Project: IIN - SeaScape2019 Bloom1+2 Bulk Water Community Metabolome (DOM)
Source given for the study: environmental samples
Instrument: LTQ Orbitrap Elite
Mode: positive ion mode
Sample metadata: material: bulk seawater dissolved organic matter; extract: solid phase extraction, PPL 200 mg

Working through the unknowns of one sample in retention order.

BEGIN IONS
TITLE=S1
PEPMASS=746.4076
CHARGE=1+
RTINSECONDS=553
81.069 164 C6H9+
95.049 293 C6H7O+
97.064 155 C6H9O+
114.091 373 C6H12NO+
125.059 209 C7H9O2+
135.044 263 C8H7O2+
138.091 188 C8H12NO+
139.075 154 C8H11O2+
153.054 173 C8H9O3+
155.070 152 C8H11O3+
233.116 280 C14H17O3+
237.112 271 C13H17O4+
251.127 329 C14H19O4+
347.182 130
460.269 452 C26H38NO6+
478.279 999 C26H40NO7+
710.388 294 C40H56NO10+ loss of 2 H2O
728.398 407 C40H58NO11+ loss of H2O
END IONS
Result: Likely formula C40H59NO12 ([M+H]+, ion C40H60NO12+). (p = 0.75)

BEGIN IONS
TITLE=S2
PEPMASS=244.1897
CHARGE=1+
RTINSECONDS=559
56.050 104 C3H6N+ loss of C10H20O3
59.049 185 C3H7O+ loss of C10H19NO2
83.049 74 C5H7O+ loss of C8H19NO2
88.075 37 C4H10NO+ loss of C9H16O2
98.060 63 C5H8NO+ loss of C8H18O2
116.070 107 C5H10NO2+ loss of C8H16O
128.107 287 C7H14NO+ loss of C6H12O2
140.107 168 C8H14NO+ loss of C5H12O2
146.117 906 C7H16NO2+ loss of C6H10O
154.122 44 C9H16NO+ loss of C4H10O2
156.138 47 C9H18NO+ loss of C4H8O2
170.117 57 C9H16NO2+ loss of C4H10O
211.970 39
244.188 999 C13H26NO3+ (precursor)
END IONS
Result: Tentatively CC(C)(O)CON1C(C)(C)CC(=O)CC1(C)C (C13H25NO3, [M+H]+). (p = 0.63).
Ranked candidates for C13H25NO3 [M+H]+: CC(C)(O)CON1C(C)(C)CC(=O)CC1(C)C: 0.63; CC(C)(O)CON1CCC(=O)C(C)(C)C1(C)C: 0.07; something else: 0.30

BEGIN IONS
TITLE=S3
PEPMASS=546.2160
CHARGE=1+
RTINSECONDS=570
59.049 107 C3H7O+
89.059 459 C4H9O2+
103.076 149 C5H11O2+
117.054 269 C5H9O3+
122.071 129 C8H10O+•
133.086 204 C6H13O3+
182.153 66 C11H20NO+
193.050 202 C10H9O4+
237.077 176
255.085 95 C12H15O6+
281.102 999 C14H17O6+
295.365 100
305.152 67 C21H21O2+
379.103 139
389.296 63
423.125 238
461.854 112
546.222 380 C24H36NO13+ (precursor)
END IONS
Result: Likely formula C24H32O13 ([M+NH4]+, ion C24H36NO13+). (p = 0.89)

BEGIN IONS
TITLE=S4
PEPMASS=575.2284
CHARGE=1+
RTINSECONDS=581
122.070 55
166.122 292
299.109 989 C12H20NaO7+
300.113 999 C21H16O2+•
558.368 63
END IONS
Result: Tentative composition C24H40NaO14+. A better scan would help confirm this. (p = 0.86)

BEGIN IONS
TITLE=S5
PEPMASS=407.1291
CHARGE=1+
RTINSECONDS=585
291.047 57 C12H12NaO7+ loss of C6H12O2
335.109 123 C15H20NaO7+ loss of C3H4O2
349.125 169 C16H22NaO7+ loss of C2H2O2
389.199 8
407.130 999 C18H24NaO9+ (precursor)
END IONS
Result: Likely formula C18H24O9 ([M+Na]+, ion C18H24NaO9+). (p = 0.76)

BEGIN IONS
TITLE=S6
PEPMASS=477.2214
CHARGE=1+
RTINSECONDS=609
57.033 58 C3H5O+
75.044 202 C3H7O2+
81.070 228 C6H9+
93.054 471 C3H9O3+
99.080 247 C6H11O+
106.065 44 C7H8N+
117.091 392 C6H13O2+
132.044 999 C8H6NO+
135.101 521 C6H15O3+
150.055 392 C8H8NO2+
225.102 126 C14H13N2O+
269.092 311 C15H13N2O3+
325.118 50
343.128 79 C18H19N2O5+ loss of C6H14O3
459.210 122 C24H31N2O7+ loss of H2O
END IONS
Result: Likely formula C24H32N2O8 ([M+H]+, ion C24H33N2O8+). Class: Benzene and substituted derivatives. (p = 0.74)

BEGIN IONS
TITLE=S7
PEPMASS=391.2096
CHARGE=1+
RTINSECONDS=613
95.049 65 C6H7O+
149.023 999 C8H5O3+
151.075 75 C9H11O2+
161.096 60 C11H13O+
167.034 123 C8H7O4+
169.086 235 C9H13O3+
203.043 108
217.122 89 C14H17O2+ loss of C8H14O4
295.170 80
309.184 82 C21H25O2+ loss of CH6O4
313.179 70 C20H25O3+ loss of C2H6O3
327.196 76
337.179 64 C22H25O3+ loss of 3 H2O
345.208 84
355.192 140
373.164 100
373.203 223
391.209 589 C22H31O6+ (precursor)
END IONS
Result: Likely formula C22H30O6 ([M+H]+, ion C22H31O6+). (p = 0.87)

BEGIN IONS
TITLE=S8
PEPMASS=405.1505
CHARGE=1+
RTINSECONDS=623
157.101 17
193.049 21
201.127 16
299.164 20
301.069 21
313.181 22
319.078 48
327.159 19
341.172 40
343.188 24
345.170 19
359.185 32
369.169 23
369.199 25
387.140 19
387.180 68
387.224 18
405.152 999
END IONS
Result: Tentative composition C19H26NaO8+.

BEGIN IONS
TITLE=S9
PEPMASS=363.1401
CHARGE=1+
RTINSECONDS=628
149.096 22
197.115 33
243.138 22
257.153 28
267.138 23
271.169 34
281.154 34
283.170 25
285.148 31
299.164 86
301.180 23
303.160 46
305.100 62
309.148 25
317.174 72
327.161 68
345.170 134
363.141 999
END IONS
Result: Tentative composition C17H24NaO7+. This ion alone may not settle the call.

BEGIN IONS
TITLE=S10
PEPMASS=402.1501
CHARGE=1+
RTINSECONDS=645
135.080 21 C9H11O+
370.125 519 C18H21NNaO6+ loss of CH4O
402.151 999 C19H25NNaO7+ (precursor)
END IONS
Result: Tentative composition C19H25NNaO7+. (p = 0.61)

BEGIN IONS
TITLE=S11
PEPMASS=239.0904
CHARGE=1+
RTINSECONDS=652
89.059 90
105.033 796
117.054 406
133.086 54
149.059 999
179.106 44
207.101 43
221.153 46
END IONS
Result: Ranked ion formulas (unconfirmed): C12H15O5+ 0.80. If right, neutral C12H14O5, [M+H]+. Assuming C12H15O5+: fragments: 149.059 C9H9O2+, 117.054 C5H9O3+, 105.033 C7H5O+, 89.059 C4H9O2+. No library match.

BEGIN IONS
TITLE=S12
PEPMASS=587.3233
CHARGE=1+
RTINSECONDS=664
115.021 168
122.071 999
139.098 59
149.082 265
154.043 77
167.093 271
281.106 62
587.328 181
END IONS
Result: Small ions: 167.093 C7H11N4O+, 149.082 C7H9N4+, 139.098 C6H11N4+, 122.071 C6H8N3+. Ranked ion formulas (unconfirmed): C31H47N4O5S+ 0.10. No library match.

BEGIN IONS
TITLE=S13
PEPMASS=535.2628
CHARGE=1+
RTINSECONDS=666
75.044 120 C3H7O2+
81.070 258 C6H9+
85.064 114 C5H9O+
93.054 320 C3H9O3+
99.080 862 C6H11O+
117.091 446 C6H13O2+
132.044 496 C8H6NO+
145.122 146 C8H17O2+
150.055 129 C8H8NO2+
157.122 158 C9H17O2+
175.133 330 C9H19O3+
193.143 999 C9H21O4+
225.102 459 C14H13N2O+
269.092 410 C15H13N2O3+
343.129 189 C18H19N2O5+ loss of C9H20O4
367.165 110
401.170 113 C21H25N2O6+ loss of C6H14O3
419.094 178
END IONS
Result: Likely formula C27H38N2O9 ([M+H]+, ion C27H39N2O9+). (p = 0.76)

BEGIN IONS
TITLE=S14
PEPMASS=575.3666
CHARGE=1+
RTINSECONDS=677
539.346 111 C32H47N2O5+ loss of 2 H2O
557.357 502 C32H49N2O6+ loss of H2O
575.368 999 C32H51N2O7+ (precursor)
END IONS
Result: Tentative composition C32H51N2O7+. (p = 0.63)

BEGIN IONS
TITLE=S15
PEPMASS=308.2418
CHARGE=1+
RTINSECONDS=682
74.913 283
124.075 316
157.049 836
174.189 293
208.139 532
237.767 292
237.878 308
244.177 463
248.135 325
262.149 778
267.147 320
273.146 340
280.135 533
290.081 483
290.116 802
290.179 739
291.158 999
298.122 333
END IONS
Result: Tentative composition C15H34NO5+. This ion alone may not settle the call. Some main peaks are unassigned, so the spectrum may be mixed.

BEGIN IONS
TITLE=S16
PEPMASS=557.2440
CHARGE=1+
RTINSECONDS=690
89.059 13 C4H9O2+
189.054 16 C11H9O3+
193.049 74 C10H9O4+
215.125 34 C9H20NaO4+
227.052 16 C8H12NaO6+
233.080 16 C13H13O4+
245.101 14 C11H17O6+
251.091 11 C13H15O5+
255.086 15 C12H15O6+
281.101 14 C14H17O6+
295.117 114 C15H19O6+
296.120 18
309.133 17 C16H21O6+
365.110 22 C18H18N2NaO5+ loss of C9H20O4
383.120 27 C18H20N2NaO6+ loss of C9H18O3
393.117 11 C19H21O9+ loss of C8H17N2Na
465.198 10 C24H30N2NaO6+ loss of C3H8O3
557.245 999 C27H38N2NaO9+ (precursor)
END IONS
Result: Likely formula C27H38N2O9 ([M+Na]+, ion C27H38N2NaO9+). This ion alone may not settle the call. (p = 0.71)

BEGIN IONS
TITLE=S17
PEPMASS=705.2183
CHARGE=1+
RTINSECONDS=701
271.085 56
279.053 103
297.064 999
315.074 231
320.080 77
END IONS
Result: Ranked ion formulas (unconfirmed): C34H39ClFN2O11+ 0.81. If right, neutral C34H38ClFN2O11, [M+H]+. Assuming C34H39ClFN2O11+: peaks explained: 297.064 C10H15ClFN2O5+, 271.085 C9H17ClFN2O4+. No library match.

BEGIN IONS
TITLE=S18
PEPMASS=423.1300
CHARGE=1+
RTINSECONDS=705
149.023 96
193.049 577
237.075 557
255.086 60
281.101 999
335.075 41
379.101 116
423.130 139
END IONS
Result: Ranked ion formulas (unconfirmed): C20H24ClN2O6+ 0.12. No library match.

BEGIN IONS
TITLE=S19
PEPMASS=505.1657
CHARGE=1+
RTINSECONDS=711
69.070 6 C5H9+
149.023 17 C8H5O3+
183.026 9 C6H8NaO5+
193.049 43 C10H9O4+
217.086 5 C13H13O3+
227.052 31 C8H12NaO6+
251.090 7 C13H15O5+
255.086 7 C12H15O6+
279.122 122 C15H19O5+
323.148 43 C17H23O6+ loss of C6H7NaO5
345.130 12 C17H22NaO6+ loss of C6H8O5
389.122 6 C20H21O8+ loss of C3H9NaO3
403.038 12
417.114 9 C19H22NaO9+ loss of C4H8O2
461.140 10 C21H26NaO10+ loss of C2H4O
505.167 999 C23H30NaO11+ (precursor)
END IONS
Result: Likely formula C23H30O11 ([M+Na]+, ion C23H30NaO11+). (p = 0.84)

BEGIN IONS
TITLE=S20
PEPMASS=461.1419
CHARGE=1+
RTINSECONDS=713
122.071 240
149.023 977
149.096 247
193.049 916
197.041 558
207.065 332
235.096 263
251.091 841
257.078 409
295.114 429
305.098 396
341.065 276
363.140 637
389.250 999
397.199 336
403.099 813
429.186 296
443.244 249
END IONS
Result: Tentative composition C23H25O10+.

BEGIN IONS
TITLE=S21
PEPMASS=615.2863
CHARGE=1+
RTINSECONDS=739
122.071 51
149.082 18
167.092 17
255.156 61 C12H24NaO4+
273.167 215 C12H26NaO5+
274.170 20
339.130 50 C17H20N2NaO4+
365.110 78 C18H18N2NaO5+
366.112 12
383.120 111 C18H20N2NaO6+
384.124 23
523.240 27 C27H36N2NaO7+ loss of C3H8O3
615.287 999 C30H44N2NaO10+ (precursor)
END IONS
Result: Tentative composition C30H44N2NaO10+. (p = 0.50)

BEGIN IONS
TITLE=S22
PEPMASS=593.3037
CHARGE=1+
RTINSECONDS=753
59.049 253 C3H7O+
81.069 235 C6H9+
85.064 237 C5H9O+
93.054 120 C3H9O3+
99.080 999 C6H11O+
117.091 494 C6H13O2+
132.044 306 C8H6NO+
143.106 216 C8H15O2+
150.054 191 C8H8NO2+
157.122 358 C9H17O2+
175.132 304 C9H19O3+
233.174 122 C12H25O4+
251.184 457 C12H27O5+
269.091 176 C15H13N2O3+
309.123 377 C18H17N2O3+
343.127 162 C18H19N2O5+
401.169 825 C21H25N2O6+ loss of C9H20O4
459.211 395 C24H31N2O7+ loss of C6H14O3
END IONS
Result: Likely formula C30H44N2O10 ([M+H]+, ion C30H45N2O10+). (p = 0.77)

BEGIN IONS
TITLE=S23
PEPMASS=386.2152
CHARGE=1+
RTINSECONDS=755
117.054 671 C5H9O3+
149.023 117 C8H5O3+
163.039 317 C9H7O3+
167.034 47 C8H7O4+
193.049 465 C10H9O4+ loss of C9H23NO3
207.065 74 C11H11O4+ loss of C8H21NO3
253.107 931 C13H17O5+ loss of C6H15NO2
279.122 535
283.081 999
END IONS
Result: Tentative composition C19H32NO7+. This ion alone may not settle the call. (p = 0.81)

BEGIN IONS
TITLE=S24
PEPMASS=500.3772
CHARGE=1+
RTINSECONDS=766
57.033 70 C3H5O+
59.049 692 C3H7O+
99.080 55 C6H11O+
115.075 181 C6H11O2+
117.091 999 C6H13O2+
175.133 309 C9H19O3+
233.174 97 C12H25O4+
END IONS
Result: [M+NH4]+ of C24H50O9, probably PPG (8), CC(O)COC(C)COC(C)COC(C)COC(C)COC(C)COC(C)COC(C)CO. Class: Organooxygen compounds. (p = 0.72).
Ranked candidates for C24H50O9 [M+NH4]+: PPG (8), CC(O)COC(C)COC(C)COC(C)COC(C)COC(C)COC(C)COC(C)CO: 0.72; CC(O)COC(C)COC(C)COC(C)COCC(C)OCC(C)OCC(C)OCC(C)O: 0.06; something else: 0.22

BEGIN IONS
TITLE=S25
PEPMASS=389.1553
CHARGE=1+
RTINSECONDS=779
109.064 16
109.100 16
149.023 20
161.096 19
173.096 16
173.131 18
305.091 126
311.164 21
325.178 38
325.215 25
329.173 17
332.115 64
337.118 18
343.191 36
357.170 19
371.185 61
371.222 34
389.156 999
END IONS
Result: Tentative composition C19H26NaO7+.
